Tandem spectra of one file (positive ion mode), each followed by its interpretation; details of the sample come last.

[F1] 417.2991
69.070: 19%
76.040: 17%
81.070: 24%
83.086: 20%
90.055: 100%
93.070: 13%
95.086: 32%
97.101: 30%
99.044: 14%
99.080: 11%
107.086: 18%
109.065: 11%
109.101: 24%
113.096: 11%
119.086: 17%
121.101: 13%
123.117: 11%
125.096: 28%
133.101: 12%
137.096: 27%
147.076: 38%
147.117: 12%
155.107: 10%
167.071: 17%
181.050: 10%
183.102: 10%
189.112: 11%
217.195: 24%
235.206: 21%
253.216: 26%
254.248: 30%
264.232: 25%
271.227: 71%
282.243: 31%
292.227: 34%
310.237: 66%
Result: Small ions: 147.076 C5H11N2O3+, 137.096 C9H13O+, 109.101 C8H13+, 97.101 C7H13+, 95.086 C7H11+, 90.055 C3H8NO2+, 83.086 C6H11+, 81.070 C6H9+. Eluted at 3.9 min.

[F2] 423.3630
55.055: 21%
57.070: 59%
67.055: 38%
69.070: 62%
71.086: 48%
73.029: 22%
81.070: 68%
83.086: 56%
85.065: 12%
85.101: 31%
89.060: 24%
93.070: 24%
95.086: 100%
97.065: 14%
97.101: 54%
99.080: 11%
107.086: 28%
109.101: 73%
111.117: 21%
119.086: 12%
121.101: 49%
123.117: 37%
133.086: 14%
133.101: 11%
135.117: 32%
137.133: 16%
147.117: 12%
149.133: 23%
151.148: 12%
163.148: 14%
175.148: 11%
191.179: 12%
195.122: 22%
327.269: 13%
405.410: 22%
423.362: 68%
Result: Tentative composition C30H47O+. Eluted at 6.2 min.

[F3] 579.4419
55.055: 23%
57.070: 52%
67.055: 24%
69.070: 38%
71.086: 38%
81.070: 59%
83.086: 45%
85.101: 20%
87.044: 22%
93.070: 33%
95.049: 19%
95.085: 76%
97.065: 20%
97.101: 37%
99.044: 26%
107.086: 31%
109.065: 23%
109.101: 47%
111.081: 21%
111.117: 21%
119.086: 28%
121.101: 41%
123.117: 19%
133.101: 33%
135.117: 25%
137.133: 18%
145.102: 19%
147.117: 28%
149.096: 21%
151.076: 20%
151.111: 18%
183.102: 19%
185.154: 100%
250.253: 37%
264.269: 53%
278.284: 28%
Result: Ion formula C38H59O4+; adduct and structure open. A better scan would help confirm this. Eluted at 6.0 min.

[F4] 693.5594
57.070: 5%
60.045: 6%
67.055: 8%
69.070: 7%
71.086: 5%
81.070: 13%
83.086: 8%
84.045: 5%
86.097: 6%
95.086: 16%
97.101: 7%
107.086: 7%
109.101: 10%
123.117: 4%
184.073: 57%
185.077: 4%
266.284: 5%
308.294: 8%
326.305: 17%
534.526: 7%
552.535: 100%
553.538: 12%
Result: Small ions: 109.101 C8H13+, 107.086 C8H11+, 97.101 C7H13+, 95.086 C7H11+, 83.086 C6H11+, 81.070 C6H9+, 69.070 C5H9+, 67.055 C5H7+. Ranked ion formulas (unconfirmed): C41H77N2O4S+ (score 0.08, explains 100%). Eluted at 5.5 min.

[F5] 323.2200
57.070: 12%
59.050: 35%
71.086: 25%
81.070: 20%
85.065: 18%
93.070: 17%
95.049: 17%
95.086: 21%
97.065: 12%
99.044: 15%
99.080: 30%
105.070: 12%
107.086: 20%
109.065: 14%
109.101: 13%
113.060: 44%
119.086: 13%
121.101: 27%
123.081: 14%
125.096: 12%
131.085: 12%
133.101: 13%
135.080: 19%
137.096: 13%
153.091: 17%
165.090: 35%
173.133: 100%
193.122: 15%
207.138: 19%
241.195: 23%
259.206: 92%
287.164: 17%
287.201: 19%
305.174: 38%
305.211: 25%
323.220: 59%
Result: Mass differences fit H2O to 305.211, 2 H2O to 287.201, CH2O2 + H2O to 259.206. Assigned ions: 259.206 C18H27O+, 173.133 C13H17+. C19H31O4+; most likely C19H30O4 as [M+H]+. No structure assigned. Eluted at 4.4 min.

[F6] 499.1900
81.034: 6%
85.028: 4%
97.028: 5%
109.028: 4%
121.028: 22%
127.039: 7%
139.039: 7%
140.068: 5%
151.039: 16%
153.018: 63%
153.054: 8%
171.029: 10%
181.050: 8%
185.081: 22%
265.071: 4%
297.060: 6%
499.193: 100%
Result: Small ions: 139.039 C7H7O3+, 85.028 C4H5O2+. Eluted at 2.3 min.

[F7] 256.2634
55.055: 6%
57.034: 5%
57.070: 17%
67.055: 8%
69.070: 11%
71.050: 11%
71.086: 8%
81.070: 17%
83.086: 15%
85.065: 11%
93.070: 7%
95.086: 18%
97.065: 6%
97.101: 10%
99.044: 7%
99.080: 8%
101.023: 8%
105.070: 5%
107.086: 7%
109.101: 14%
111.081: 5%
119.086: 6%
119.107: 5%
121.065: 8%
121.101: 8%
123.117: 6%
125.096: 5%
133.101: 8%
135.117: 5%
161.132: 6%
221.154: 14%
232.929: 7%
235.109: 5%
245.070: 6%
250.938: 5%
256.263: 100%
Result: Tentative composition C16H34NO+. Eluted at 4.3 min.

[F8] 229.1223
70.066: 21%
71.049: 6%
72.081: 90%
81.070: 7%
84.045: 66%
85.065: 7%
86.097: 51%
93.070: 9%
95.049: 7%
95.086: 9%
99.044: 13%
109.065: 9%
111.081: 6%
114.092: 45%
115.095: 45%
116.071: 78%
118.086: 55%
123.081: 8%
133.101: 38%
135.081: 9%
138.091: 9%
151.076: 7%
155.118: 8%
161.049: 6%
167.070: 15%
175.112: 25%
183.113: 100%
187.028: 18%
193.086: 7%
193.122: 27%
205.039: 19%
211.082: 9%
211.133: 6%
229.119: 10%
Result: Small ions: 111.081 C7H11O+, 95.086 C7H11+, 93.070 C7H9+, 86.097 C5H12N+, 81.070 C6H9+, 72.081 C4H10N+, 71.049 C4H7O+, 70.066 C4H8N+. Often a marker: 86.097 (leucine or isoleucine immonium), 70.066 (proline immonium); isomers are possible. Eluted at 1.0 min.

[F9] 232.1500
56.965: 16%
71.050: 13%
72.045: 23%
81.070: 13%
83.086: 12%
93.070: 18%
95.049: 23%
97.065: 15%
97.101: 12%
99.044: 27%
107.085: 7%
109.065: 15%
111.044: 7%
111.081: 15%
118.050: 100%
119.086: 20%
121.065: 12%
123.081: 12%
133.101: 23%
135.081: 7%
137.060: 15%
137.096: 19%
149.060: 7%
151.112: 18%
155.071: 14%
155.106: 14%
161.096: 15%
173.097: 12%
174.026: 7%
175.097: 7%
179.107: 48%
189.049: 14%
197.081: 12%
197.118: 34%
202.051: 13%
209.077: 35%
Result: Small ions: 111.081 C7H11O+, 81.070 C6H9+, 72.045 C3H6NO+, 71.050 C4H7O+. Eluted at 1.8 min.

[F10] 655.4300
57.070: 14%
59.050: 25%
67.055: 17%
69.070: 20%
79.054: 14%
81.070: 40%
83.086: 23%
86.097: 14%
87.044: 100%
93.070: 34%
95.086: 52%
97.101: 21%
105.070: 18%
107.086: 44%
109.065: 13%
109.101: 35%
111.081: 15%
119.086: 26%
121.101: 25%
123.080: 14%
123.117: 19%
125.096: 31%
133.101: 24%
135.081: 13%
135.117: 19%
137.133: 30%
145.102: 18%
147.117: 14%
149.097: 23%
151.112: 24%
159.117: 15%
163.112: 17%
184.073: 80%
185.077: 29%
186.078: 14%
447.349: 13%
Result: Small ions: 137.133 C10H17+, 119.086 C9H11+, 109.101 C8H13+, 107.086 C8H11+, 95.086 C7H11+, 93.070 C7H9+, 87.044 C4H7O2+, 81.070 C6H9+. Eluted at 5.3 min.

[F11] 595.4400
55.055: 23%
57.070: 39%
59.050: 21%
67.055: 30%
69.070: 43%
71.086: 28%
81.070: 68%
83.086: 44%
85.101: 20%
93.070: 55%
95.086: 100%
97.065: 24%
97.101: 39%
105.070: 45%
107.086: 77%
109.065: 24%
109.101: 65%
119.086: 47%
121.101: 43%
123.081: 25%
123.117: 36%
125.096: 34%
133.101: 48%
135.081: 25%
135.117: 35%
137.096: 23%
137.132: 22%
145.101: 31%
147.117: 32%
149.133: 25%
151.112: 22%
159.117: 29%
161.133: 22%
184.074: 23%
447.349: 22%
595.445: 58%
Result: Small ions: 119.086 C9H11+, 109.101 C8H13+, 107.086 C8H11+, 105.070 C8H9+, 95.086 C7H11+, 93.070 C7H9+, 83.086 C6H11+, 81.070 C6H9+. Ranked ion formulas (unconfirmed): C31H63O10+ (score 0.55, explains 100%). If right, neutral C31H62O10, [M+H]+. Eluted at 5.5 min.

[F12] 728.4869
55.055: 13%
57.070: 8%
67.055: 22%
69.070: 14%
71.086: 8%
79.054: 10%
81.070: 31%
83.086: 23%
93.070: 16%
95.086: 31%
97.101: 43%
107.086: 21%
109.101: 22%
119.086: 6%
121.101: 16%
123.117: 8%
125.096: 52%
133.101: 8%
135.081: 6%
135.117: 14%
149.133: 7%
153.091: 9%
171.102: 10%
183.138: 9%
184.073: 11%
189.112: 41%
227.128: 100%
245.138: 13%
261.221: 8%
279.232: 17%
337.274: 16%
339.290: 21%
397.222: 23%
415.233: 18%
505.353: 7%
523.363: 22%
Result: Small ions: 109.101 C8H13+, 107.086 C8H11+, 97.101 C7H13+, 95.086 C7H11+, 93.070 C7H9+, 83.086 C6H11+, 81.070 C6H9+, 67.055 C5H7+. Ranked ion formulas (unconfirmed): C39H71NO9P+ (score 0.35, explains 100%). Eluted at 5.6 min.

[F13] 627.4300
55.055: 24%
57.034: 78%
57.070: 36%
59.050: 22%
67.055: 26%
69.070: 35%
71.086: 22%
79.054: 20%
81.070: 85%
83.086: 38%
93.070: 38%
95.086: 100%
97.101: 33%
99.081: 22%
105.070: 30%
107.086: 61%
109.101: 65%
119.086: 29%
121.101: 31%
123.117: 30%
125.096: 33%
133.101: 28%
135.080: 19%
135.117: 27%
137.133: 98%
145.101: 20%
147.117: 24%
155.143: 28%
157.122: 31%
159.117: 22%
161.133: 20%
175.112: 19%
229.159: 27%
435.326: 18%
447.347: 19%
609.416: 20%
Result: Small ions: 137.133 C10H17+, 109.101 C8H13+, 107.086 C8H11+, 95.086 C7H11+, 93.070 C7H9+, 83.086 C6H11+, 81.070 C6H9+, 57.034 C3H5O+. Ranked ion formulas (unconfirmed): C31H63O12+ (score 0.68, explains 100%); C35H63O7S+ (score 0.10, explains 100%). If right, neutral C31H62O12, [M+H]+. Eluted at 5.4 min.

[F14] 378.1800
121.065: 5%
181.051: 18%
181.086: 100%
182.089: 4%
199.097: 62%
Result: Unknown. Eluted at 1.5 min.

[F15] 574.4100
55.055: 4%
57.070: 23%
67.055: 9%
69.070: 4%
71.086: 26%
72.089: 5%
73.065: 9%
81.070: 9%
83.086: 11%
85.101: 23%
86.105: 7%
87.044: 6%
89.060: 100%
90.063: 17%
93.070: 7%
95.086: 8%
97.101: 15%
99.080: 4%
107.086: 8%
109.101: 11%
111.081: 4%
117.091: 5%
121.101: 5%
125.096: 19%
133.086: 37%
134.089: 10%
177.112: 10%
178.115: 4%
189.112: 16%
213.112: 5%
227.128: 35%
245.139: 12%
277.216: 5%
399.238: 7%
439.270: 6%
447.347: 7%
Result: Tentative composition C34H56NO6+. A better scan would help confirm this. Eluted at 5.1 min.

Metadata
Sample origin: Homo sapiens
Acquired on: Q Exactive
Clinical group: healthy
Extract: ethanol-water (9:1)
Method: C18 positive ESI, Q Exactive
Material: nasal cavity
Data set: Amerindians UrbanizationGradient
